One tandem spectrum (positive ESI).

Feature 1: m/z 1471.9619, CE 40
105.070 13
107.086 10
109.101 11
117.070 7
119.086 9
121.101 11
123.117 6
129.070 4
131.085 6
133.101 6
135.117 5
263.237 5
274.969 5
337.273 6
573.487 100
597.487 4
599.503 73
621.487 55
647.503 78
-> Ion formula probably C83H141O17P2+. Some main peaks are unassigned, so the spectrum may be mixed. Retention 14.8 min.

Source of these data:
Species: Mus musculus
Acquired on: Thermo Q Exactive Plus Orbitrap
Study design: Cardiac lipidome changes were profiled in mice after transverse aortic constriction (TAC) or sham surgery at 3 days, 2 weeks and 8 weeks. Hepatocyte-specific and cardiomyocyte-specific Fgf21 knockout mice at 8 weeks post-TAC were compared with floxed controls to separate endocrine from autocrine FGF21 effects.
Sample: genotype: Fgf21 floxed control (wild type); treatment: sham surgery (control); material: heart; method: positive ion mode, reversed phase C18; time: 3 days post-surgery
Data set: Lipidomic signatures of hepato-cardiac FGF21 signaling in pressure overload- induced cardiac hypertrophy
